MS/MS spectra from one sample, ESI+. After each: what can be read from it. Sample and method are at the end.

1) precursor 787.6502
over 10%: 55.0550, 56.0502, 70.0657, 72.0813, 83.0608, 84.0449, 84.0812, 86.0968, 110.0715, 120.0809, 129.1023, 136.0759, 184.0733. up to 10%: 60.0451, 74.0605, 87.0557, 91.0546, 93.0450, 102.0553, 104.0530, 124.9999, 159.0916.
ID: Small ions: 159.0916 C10H11N2+, 120.0809 C8H10N+, 110.0715 C5H8N3+, 102.0553 C4H8NO2+, 93.0450 C5H5N2+, 91.0546 C7H7+, 87.0557 C3H7N2O+, 86.0968 C5H12N+, 84.0812 C5H10N+, 84.0449 C4H6NO+, 83.0608 C4H7N2+, 74.0605 C3H8NO+, 72.0813 C4H10N+, 70.0657 C4H8N+, 60.0451 C2H6NO+, 56.0502 C3H6N+, 55.0550 C4H7+. RT = 163 s

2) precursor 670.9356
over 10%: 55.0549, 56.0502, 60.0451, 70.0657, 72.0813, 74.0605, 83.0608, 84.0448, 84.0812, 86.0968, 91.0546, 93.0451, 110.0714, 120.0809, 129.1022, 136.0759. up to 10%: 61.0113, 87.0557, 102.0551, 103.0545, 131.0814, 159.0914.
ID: Small ions: 159.0914 C10H11N2+, 131.0814 C5H11N2O2+, 120.0809 C8H10N+, 110.0714 C5H8N3+, 103.0545 C8H7+, 102.0551 C4H8NO2+, 93.0451 C5H5N2+, 91.0546 C7H7+, 87.0557 C3H7N2O+, 86.0968 C5H12N+, 84.0812 C5H10N+, 84.0448 C4H6NO+, 83.0608 C4H7N2+, 74.0605 C3H8NO+, 72.0813 C4H10N+, 70.0657 C4H8N+, 60.0451 C2H6NO+, 56.0502 C3H6N+, 55.0549 C4H7+. RT = 154 s

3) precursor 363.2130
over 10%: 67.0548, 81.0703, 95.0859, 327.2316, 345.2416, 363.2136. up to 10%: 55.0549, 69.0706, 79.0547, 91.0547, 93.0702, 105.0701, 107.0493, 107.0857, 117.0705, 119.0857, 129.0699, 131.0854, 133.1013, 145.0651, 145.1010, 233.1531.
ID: Small ions: 145.1010 C11H13+, 133.1013 C10H13+, 131.0854 C10H11+, 129.0699 C10H9+, 119.0857 C9H11+, 117.0705 C9H9+, 107.0857 C8H11+, 105.0701 C8H9+, 95.0859 C7H11+, 93.0702 C7H9+, 91.0547 C7H7+, 81.0703 C6H9+, 79.0547 C6H7+, 69.0706 C5H9+, 67.0548 C5H7+, 55.0549 C4H7+. RT = 168 s

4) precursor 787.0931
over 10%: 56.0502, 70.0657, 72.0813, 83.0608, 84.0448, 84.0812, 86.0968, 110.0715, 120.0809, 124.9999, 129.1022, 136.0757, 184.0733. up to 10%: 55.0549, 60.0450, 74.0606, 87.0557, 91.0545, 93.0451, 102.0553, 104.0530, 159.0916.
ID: Small ions: 159.0916 C10H11N2+, 120.0809 C8H10N+, 110.0715 C5H8N3+, 102.0553 C4H8NO2+, 93.0451 C5H5N2+, 91.0545 C7H7+, 87.0557 C3H7N2O+, 86.0968 C5H12N+, 84.0812 C5H10N+, 84.0448 C4H6NO+, 83.0608 C4H7N2+, 74.0606 C3H8NO+, 72.0813 C4H10N+, 70.0657 C4H8N+, 60.0450 C2H6NO+, 56.0502 C3H6N+, 55.0549 C4H7+. RT = 168 s

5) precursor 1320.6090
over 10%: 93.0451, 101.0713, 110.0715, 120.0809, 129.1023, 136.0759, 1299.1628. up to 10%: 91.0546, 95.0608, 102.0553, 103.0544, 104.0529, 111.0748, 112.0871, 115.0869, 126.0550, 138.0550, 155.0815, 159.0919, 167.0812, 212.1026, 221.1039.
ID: Small ions: 159.0919 C10H11N2+, 120.0809 C8H10N+, 115.0869 C5H11N2O+, 112.0871 C5H10N3+, 103.0544 C8H7+, 102.0553 C4H8NO2+, 101.0713 C4H9N2O+, 95.0608 C5H7N2+, 93.0451 C5H5N2+, 91.0546 C7H7+. RT = 153 s

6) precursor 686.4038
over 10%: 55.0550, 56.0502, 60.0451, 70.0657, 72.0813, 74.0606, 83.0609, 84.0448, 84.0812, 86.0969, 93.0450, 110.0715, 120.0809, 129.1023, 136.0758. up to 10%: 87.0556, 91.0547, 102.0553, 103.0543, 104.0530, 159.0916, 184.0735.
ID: Small ions: 159.0916 C10H11N2+, 120.0809 C8H10N+, 110.0715 C5H8N3+, 103.0543 C8H7+, 102.0553 C4H8NO2+, 93.0450 C5H5N2+, 91.0547 C7H7+, 87.0556 C3H7N2O+, 86.0969 C5H12N+, 84.0812 C5H10N+, 84.0448 C4H6NO+, 83.0609 C4H7N2+, 74.0606 C3H8NO+, 72.0813 C4H10N+, 70.0657 C4H8N+, 60.0451 C2H6NO+, 56.0502 C3H6N+, 55.0550 C4H7+. RT = 160 s

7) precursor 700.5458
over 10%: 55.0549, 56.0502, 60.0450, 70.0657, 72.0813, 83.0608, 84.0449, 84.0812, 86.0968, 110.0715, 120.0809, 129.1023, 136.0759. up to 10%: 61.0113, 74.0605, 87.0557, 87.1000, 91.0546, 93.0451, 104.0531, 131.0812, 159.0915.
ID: Candidate ion formulas, none certain: C38H74N3O8+ (94% of fragment height). Small ions: 159.0915 C10H11N2+, 131.0812 C5H11N2O2+, 120.0809 C8H10N+, 110.0715 C5H8N3+, 93.0451 C5H5N2+, 91.0546 C7H7+, 87.0557 C3H7N2O+, 86.0968 C5H12N+, 84.0812 C5H10N+, 84.0449 C4H6NO+, 83.0608 C4H7N2+, 74.0605 C3H8NO+, 72.0813 C4H10N+, 70.0657 C4H8N+, 60.0450 C2H6NO+, 56.0502 C3H6N+, 55.0549 C4H7+. RT = 159 s

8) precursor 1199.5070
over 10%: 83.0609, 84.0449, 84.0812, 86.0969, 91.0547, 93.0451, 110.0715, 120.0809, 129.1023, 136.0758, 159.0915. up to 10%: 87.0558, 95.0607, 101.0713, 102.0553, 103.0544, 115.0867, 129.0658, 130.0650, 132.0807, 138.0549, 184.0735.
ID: Small ions: 159.0915 C10H11N2+, 132.0807 C9H10N+, 130.0650 C9H8N+, 129.0658 C5H9N2O2+, 120.0809 C8H10N+, 115.0867 C5H11N2O+, 103.0544 C8H7+, 102.0553 C4H8NO2+, 101.0713 C4H9N2O+, 95.0607 C5H7N2+, 93.0451 C5H5N2+, 91.0547 C7H7+, 87.0558 C3H7N2O+, 86.0969 C5H12N+, 84.0812 C5H10N+, 84.0449 C4H6NO+, 83.0609 C4H7N2+. RT = 155 s

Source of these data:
Organism: Golden Syrian hamster
Mass spectrometer: Q Exactive Plus
Preparation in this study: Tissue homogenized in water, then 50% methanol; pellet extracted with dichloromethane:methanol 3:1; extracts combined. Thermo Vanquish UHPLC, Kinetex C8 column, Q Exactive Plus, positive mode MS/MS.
Treatment: antibiotics
Method: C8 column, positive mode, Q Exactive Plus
Material: spleen
Health: uninfected
Project: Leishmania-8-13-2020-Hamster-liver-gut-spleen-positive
